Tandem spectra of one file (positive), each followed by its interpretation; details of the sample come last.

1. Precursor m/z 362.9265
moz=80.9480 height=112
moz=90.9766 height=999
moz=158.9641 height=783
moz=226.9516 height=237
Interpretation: Probably not a sample metabolite as such: salt cluster ion, C5H5O10Na6+. RT 13.1 min.

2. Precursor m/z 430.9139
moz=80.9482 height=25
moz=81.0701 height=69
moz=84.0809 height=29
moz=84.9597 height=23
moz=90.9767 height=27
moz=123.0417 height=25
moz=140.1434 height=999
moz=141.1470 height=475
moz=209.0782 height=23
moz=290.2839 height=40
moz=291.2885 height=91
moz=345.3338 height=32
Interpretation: Probably not a sample metabolite as such: salt cluster ion, C6H6O12Na7+. A better scan would help confirm this. RT 13.1 min.

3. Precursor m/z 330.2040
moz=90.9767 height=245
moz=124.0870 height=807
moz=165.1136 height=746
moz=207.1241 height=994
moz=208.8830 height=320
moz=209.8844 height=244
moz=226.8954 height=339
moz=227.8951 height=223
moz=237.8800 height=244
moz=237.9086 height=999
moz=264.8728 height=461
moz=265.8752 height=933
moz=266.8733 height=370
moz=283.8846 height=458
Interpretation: Small ions: 165.1136 C8H13N4+, 124.0870 C6H10N3+. RT 13.1 min.

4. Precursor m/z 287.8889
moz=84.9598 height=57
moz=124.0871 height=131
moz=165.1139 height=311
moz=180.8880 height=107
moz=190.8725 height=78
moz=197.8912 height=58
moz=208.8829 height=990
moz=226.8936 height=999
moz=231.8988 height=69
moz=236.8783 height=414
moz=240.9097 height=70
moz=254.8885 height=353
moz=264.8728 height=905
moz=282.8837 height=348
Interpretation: Reads as inorganic or metal-containing ion. RT 13.2 min.

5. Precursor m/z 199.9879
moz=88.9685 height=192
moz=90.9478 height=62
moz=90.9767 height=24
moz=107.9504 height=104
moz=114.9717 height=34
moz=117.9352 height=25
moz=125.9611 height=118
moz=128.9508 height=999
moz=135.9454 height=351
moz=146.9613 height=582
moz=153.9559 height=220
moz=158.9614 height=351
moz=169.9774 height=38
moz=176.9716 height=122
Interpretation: Reads as inorganic or metal-containing ion. RT 13.4 min.

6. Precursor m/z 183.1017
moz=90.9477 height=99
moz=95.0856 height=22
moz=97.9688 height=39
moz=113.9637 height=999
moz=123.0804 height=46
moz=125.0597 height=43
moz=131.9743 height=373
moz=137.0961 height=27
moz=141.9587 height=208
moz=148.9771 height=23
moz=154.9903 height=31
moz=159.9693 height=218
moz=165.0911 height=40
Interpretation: Reads as inorganic or metal-containing ion. RT 13.4 min.

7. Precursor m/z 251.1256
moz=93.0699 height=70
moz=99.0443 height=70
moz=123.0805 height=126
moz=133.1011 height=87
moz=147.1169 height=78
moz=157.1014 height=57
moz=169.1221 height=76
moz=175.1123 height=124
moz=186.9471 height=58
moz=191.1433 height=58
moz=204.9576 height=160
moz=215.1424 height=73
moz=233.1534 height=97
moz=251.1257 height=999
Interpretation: Ion C12H20NaO4+, likely [M+Na]+ of C12H20O4; structure open. RT 13.5 min.
Assigned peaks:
- m/z 251.1257 precursor
- m/z 175.1123 C12H15O+ (H5NaO3 lost)
- m/z 169.1221 C10H17O2+ (C2H3NaO2 lost)
- m/z 157.1014 C12H13+ (H7NaO4 lost)
- m/z 147.1169 C11H15+
- m/z 99.0443 C5H7O2+
- m/z 93.0699 C7H9+

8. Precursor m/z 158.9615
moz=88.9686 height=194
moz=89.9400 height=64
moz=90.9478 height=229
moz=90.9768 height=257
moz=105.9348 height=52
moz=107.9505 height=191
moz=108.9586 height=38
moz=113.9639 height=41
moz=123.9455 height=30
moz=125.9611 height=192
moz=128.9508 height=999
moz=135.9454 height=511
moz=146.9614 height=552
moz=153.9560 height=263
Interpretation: Reads as inorganic or metal-containing ion. RT 13.5 min.

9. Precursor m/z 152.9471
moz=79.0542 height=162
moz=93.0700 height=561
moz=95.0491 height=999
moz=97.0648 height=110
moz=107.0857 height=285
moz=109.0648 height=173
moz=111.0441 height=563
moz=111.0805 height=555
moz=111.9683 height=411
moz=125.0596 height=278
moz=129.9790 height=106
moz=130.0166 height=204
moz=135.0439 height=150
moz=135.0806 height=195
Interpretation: No confident match or formula. RT 14.3 min.

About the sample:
Source given for the study: environmental samples
Mass spectrometer: Q Exactive
Study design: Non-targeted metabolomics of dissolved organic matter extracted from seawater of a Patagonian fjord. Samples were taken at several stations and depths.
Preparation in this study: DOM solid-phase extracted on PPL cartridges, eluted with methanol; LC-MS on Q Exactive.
Setting: water depth 12 m
Material: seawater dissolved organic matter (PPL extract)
Extract: PPL solid-phase extraction, methanol
Study: DOM - Patagonia Fjord
MassIVE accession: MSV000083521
